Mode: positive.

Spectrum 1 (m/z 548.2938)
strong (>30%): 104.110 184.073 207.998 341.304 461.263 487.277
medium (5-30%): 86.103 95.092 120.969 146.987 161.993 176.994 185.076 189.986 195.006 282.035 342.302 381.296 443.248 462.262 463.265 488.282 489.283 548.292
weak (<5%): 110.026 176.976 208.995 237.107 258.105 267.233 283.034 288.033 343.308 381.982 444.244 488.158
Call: Assigned ions: 342.302 C20H40NO3+, 341.304 C21H41O3+, 207.998 C3H8NNaO6P+. Composition C24H48NNaO9P+; not identified further. Class: Glycerophospholipids. Retention 7.4 min.

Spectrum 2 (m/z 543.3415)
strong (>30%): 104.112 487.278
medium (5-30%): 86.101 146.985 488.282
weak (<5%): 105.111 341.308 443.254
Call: Likely the lipid LPS 18:0 (C24H48NO9P, [M+NH4]+). Another ion of the same compound would help confirm this. Retention 7.3 min.

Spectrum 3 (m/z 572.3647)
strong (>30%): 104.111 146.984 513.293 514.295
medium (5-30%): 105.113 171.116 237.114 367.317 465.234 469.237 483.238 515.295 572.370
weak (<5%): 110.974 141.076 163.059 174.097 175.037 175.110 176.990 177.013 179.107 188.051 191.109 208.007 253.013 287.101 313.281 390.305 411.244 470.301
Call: Composition C28H56NNaO7P+; not identified further. This scan alone may not settle the call. Retention 7.4 min.

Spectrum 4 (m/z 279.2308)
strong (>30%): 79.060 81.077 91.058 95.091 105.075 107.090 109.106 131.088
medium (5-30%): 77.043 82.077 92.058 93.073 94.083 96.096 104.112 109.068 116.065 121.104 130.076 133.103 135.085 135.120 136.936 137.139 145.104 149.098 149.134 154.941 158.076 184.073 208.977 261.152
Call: Composition C18H31O2+; not identified further. Much of the strong signal is not assigned to this ion. Retention 6.8 min.

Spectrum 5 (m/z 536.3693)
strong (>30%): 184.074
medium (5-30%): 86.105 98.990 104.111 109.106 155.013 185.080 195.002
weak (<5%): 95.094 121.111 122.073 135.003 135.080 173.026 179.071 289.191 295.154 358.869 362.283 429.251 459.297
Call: A weak lead: LPC 19:1, C27H54NO7P, [M+H]+. This scan alone may not settle the call. Retention 7.1 min.

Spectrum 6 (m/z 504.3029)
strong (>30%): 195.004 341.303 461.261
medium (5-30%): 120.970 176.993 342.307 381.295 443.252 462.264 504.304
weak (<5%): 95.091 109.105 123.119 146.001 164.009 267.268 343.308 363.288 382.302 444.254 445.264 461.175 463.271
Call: Composition C23H48NNaO7P+; not identified further. This scan alone may not settle the call. Retention 7.1 min.

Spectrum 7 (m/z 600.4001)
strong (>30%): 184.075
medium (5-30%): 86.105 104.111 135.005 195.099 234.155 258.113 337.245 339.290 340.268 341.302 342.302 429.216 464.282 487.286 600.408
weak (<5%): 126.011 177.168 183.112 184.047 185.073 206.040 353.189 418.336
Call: A weak lead: LPC 24:4, C32H58NO7P, [M+H]+. This scan alone may not settle the call. Retention 7.4 min.

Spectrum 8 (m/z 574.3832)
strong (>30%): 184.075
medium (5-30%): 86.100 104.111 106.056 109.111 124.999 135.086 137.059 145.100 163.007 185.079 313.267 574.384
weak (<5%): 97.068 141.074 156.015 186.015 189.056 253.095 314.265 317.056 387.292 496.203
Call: C30H57NO7P+; most likely C30H56NO7P as [M+H]+. No structure assigned. Class: Glycerophospholipids. This scan alone may not settle the call. Retention 7.1 min.

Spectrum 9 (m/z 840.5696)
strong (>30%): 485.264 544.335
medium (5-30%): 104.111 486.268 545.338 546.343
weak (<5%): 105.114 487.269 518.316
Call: A weak lead: PC 36:2;O2, C44H84NO10P, [M+Na]+. Another ion of the same compound would help confirm this. Retention 6.8 min.

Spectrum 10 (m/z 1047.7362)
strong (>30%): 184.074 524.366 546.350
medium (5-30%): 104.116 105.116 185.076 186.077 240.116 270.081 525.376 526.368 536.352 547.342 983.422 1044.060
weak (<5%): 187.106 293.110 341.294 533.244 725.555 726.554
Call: Assigned ions: 725.555 C37H77N2O11+, 184.074 C5H15NO4P+. Ion formula probably C52H109N2O14P2+. Much of the strong signal is not assigned to this ion. Retention 7.1 min.

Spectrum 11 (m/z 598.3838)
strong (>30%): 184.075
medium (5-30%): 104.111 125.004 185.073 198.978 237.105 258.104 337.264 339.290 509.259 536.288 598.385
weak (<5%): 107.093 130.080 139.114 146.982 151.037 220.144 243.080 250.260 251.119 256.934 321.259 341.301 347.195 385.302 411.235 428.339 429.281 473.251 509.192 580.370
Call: Peaks explained: 339.290 C21H39O3+, 184.075 C12H10NO+. Likely the lipid LPC 24:5 (C32H56NO7P, [M+H]+). Retention 7.0 min.

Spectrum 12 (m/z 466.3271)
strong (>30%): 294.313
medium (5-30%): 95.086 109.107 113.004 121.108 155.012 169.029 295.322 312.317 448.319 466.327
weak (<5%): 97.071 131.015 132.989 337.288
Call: Fragment formulas: 448.319 C23H47NO5P+, 95.086 C7H11+. Composition C23H49NO6P+; not identified further. Retention 7.4 min.

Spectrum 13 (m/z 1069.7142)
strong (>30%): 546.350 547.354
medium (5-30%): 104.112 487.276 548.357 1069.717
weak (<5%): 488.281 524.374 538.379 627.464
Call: Composition C52H108N2NaO14P2+; not identified further. Another ion of the same compound would help confirm this. Much of the strong signal is not assigned to this ion. Retention 7.2 min.

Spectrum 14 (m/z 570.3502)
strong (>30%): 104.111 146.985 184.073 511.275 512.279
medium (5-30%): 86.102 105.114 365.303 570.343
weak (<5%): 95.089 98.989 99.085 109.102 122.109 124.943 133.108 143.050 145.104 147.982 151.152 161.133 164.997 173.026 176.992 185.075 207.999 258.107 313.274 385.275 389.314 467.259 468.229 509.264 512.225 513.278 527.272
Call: Peaks explained: 365.303 C21H42NaO3+, 146.985 C4H4O4P+. Composition C28H54NNaO7P+; not identified further. Retention 6.9 min.

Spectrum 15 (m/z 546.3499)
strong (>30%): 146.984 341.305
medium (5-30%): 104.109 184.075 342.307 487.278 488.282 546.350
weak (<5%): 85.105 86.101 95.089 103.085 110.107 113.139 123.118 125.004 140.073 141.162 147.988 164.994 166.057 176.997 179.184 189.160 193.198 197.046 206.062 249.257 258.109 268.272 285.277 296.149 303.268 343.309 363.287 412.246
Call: Fragments: 487.278 C23H45NaO7P+, 341.305 C21H41O3+, 184.075 C12H10NO+, 146.984 C4H4O4P+. Likely the lipid LPC 18:0 (C26H54NO7P, [M+Na]+). Retention 7.1 min.

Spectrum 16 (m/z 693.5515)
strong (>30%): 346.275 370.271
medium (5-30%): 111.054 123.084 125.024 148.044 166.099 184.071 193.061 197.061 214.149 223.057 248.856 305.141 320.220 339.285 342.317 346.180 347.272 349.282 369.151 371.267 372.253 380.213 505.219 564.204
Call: Candidate ion formulas, none certain: C37H78N2O7P+ (score 0.16, explains 80%). By mass alone: 125.024 C6H5O3+. Retention 7.4 min.

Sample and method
Organism or sample type: Mus musculus
MS platform: maXis 4G
Study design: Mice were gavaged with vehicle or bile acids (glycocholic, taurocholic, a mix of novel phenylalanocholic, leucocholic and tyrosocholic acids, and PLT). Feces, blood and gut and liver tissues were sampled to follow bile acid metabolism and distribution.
This injection: treatment: glycocholic acid gavage; material: ileum; extract: methanol-water (7:3)
Title: Bile acids gavage experiment
Repository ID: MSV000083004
